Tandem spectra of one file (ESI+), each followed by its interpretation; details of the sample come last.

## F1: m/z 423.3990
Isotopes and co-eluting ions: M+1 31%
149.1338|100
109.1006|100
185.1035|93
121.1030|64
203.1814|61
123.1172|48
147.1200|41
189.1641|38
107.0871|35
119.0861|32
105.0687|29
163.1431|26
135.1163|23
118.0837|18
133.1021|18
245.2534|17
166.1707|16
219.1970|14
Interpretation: Ion formula probably C31H51+. A better scan would help confirm this. Retention time: 310 s. CE 20.

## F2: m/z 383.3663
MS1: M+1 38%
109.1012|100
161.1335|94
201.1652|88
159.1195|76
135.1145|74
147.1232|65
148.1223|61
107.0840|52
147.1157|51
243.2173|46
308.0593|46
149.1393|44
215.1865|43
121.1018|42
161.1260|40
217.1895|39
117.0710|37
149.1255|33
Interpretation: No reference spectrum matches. Tentative formulas, best first: C28H47+, score 0.36. Small ions: 161.1335 C12H17+, 149.1393 C5H17N4O+, 147.1232 C5H15N4O+, 121.1018 C9H13+, 117.0710 C9H9+, 109.1012 C8H13+. Retention time: 310 s. CE 20.

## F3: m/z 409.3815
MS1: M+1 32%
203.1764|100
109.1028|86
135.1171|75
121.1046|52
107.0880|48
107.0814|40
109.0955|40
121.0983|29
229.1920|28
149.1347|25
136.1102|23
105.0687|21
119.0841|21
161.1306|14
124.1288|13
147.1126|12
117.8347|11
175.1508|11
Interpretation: Ion formula probably C30H49+. Much of the strong signal is not assigned to this ion. Retention time: 307 s. CE 20.

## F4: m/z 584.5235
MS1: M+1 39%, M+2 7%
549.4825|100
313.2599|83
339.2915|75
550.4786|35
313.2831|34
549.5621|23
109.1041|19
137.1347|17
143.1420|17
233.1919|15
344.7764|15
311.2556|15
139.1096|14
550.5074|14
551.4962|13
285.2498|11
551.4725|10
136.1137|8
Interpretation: Ion formula C35H70NO5+; adduct and structure open. A better scan would help confirm this. Retention time: 309 s. CE 20.

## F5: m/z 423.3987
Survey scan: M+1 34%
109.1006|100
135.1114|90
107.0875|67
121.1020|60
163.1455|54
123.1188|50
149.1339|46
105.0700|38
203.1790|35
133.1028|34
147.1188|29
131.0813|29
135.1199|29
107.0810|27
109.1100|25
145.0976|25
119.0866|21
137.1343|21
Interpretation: Ion formula probably C31H51+. A better scan would help confirm this. Much of the strong signal is not assigned to this ion. Retention time: 308 s. CE 20.

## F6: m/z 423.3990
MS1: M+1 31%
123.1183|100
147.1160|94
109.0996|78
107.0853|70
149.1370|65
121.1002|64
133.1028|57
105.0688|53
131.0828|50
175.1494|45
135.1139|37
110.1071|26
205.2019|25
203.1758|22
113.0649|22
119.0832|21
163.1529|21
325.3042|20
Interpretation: Ion formula probably C31H51+. A better scan would help confirm this. Much of the strong signal is not assigned to this ion. Retention time: 309 s. CE 20.

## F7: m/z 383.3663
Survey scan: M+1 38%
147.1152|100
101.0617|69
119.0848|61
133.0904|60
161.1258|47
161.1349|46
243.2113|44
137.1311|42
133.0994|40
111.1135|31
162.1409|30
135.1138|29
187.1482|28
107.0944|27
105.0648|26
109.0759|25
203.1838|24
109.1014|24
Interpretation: Ion formula probably C28H47+. Much of the strong signal is not assigned to this ion. Retention time: 310 s. CE 20.

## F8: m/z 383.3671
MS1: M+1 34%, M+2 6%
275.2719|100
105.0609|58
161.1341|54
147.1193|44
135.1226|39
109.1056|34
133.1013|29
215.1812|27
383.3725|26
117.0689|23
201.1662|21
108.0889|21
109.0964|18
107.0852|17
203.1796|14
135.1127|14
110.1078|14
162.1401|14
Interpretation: Ion formula probably C28H47+. A better scan would help confirm this. Retention time: 307 s. CE 20.

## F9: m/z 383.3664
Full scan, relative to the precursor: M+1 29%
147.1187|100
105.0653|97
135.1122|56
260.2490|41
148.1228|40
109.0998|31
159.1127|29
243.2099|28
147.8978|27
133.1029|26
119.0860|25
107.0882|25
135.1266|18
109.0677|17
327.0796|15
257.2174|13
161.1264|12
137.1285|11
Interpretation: Ion formula probably C28H47+. A better scan would help confirm this. Much of the strong signal is not assigned to this ion. Retention time: 309 s. CE 20.

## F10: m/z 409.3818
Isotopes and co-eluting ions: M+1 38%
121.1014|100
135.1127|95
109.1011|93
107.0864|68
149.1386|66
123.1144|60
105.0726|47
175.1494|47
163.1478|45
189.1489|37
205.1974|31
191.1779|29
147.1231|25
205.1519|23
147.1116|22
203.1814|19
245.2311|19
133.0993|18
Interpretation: Ion formula C30H49+; adduct and structure open. A better scan would help confirm this. Much of the strong signal is not assigned to this ion. Retention time: 309 s. CE 20.

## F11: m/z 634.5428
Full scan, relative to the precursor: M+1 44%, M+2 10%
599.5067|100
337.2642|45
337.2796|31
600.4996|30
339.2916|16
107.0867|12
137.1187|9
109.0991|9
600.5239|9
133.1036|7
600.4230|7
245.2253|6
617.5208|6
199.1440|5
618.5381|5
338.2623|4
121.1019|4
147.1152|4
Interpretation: Ion formula probably C39H72NO5+. Retention time: 308 s. CE 20.
Peak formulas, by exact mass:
- 107.0867: C8H11+
- 121.1019: C9H13+
- 245.2253: C18H29+
- 599.5067: C39H67O4+
- 600.4996: C38H66NO4+

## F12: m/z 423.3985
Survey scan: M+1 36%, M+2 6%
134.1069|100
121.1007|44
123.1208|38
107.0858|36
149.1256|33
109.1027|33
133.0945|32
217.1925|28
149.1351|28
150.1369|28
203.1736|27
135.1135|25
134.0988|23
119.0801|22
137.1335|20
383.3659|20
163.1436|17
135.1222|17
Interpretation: Ion formula probably C31H51+. Much of the strong signal is not assigned to this ion. Retention time: 310 s. CE 20.

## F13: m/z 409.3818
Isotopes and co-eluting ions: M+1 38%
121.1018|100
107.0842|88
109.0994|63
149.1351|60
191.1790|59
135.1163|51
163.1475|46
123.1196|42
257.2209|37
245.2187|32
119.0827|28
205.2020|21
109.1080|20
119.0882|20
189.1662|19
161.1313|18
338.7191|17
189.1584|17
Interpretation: Ion formula C30H49+; adduct and structure open. Much of the strong signal is not assigned to this ion. Retention time: 308 s. CE 20.

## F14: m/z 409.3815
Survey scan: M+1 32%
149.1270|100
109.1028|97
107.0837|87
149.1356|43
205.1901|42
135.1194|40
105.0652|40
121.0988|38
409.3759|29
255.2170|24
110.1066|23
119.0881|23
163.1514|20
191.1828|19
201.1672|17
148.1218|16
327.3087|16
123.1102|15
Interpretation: Ion formula probably C30H49+. A better scan would help confirm this. Much of the strong signal is not assigned to this ion. Retention time: 306 s. CE 20.

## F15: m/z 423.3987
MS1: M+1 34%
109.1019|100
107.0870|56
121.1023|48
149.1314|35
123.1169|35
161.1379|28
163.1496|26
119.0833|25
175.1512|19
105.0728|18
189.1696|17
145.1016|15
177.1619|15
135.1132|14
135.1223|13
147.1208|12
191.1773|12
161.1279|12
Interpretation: Ion formula probably C31H51+. A better scan would help confirm this. Retention time: 308 s. CE 20.

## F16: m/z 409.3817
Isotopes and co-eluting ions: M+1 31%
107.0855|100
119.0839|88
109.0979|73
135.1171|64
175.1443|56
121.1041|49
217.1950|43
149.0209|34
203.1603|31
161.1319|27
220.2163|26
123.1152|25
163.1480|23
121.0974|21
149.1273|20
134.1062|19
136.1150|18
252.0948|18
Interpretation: Ion formula C30H49+; adduct and structure open. May be an in-source fragment. Much of the strong signal is not assigned to this ion. Retention time: 311 s. CE 20.

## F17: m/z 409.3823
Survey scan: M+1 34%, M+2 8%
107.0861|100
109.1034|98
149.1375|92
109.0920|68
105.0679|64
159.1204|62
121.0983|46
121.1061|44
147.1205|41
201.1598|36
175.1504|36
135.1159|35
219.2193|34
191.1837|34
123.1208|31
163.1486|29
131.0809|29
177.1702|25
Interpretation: Ion formula probably C30H49+. May be an in-source fragment. Much of the strong signal is not assigned to this ion. Retention time: 309 s. CE 20.

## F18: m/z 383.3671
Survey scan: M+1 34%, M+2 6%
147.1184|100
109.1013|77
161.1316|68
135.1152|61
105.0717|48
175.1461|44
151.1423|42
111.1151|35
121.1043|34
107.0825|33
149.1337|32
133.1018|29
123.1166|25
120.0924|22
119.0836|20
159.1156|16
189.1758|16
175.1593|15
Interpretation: Ion formula probably C28H47+. A better scan would help confirm this. Much of the strong signal is not assigned to this ion. Retention time: 306 s. CE 20.

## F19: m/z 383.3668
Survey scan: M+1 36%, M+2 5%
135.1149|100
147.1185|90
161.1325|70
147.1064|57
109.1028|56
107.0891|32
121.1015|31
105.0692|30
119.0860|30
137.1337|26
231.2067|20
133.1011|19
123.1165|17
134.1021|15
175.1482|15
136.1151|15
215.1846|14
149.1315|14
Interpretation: Ion formula probably C28H47+. Much of the strong signal is not assigned to this ion. Retention time: 305 s. CE 20.

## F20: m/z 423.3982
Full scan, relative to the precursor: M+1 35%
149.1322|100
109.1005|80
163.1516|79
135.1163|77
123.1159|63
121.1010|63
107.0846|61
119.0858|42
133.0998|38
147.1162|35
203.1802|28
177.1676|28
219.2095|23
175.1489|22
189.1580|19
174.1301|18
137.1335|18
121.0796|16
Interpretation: Ion formula probably C31H51+. A better scan would help confirm this. Retention time: 307 s. CE 20.
Peak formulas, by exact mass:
- 107.0846: C8H11+
- 109.1005: C8H13+
- 119.0858: C9H11+
- 121.1010: C9H13+
- 123.1159: C9H15+
- 135.1163: C10H15+
- 137.1335: C10H17+
- 147.1162: C11H15+
- 149.1322: C11H17+
- 175.1489: C13H19+
- 203.1802: C15H23+
- 219.2095: C16H27+

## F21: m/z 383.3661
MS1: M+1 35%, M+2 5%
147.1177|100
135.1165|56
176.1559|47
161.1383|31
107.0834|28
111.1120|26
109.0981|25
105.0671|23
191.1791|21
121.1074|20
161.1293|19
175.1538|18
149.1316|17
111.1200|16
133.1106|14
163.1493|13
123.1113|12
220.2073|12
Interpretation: Ion formula probably C28H47+. Much of the strong signal is not assigned to this ion. Retention time: 310 s. CE 20.

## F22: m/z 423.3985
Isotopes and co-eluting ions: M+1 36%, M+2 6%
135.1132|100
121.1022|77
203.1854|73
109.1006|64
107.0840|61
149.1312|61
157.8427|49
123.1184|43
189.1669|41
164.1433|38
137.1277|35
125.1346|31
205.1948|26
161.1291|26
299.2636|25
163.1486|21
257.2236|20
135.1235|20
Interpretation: Ion formula probably C31H51+. Much of the strong signal is not assigned to this ion. Retention time: 311 s. CE 20.

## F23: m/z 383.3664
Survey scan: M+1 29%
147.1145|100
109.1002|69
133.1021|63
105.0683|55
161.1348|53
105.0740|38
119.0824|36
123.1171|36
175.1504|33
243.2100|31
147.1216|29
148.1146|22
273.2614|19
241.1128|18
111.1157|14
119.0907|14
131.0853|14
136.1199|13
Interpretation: Ion formula probably C28H47+. A better scan would help confirm this. Much of the strong signal is not assigned to this ion. Retention time: 308 s. CE 20.

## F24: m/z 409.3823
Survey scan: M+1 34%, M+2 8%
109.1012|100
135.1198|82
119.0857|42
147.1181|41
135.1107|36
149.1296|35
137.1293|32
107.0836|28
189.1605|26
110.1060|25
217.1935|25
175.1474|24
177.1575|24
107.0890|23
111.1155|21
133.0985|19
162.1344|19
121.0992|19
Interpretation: Ion formula C30H49+; adduct and structure open. May be an in-source fragment. Much of the strong signal is not assigned to this ion. Retention time: 310 s. CE 20.

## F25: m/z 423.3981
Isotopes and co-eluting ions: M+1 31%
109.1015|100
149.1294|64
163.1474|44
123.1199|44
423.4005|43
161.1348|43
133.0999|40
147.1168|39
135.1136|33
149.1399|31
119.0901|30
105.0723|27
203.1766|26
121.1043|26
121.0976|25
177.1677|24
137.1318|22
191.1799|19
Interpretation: Ion formula probably C31H51+. A better scan would help confirm this. Much of the strong signal is not assigned to this ion. Retention time: 305 s. CE 20.

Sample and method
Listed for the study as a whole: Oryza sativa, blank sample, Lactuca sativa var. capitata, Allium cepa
MS platform: Waters Xevo G2 Q-Tof
Sample metadata: tissue: caryopsis; biomaterial provider: NARO Genebank; bio material: MAFF:JP205306; organism: Oryza sativa; cultivar: Kasalath
Study: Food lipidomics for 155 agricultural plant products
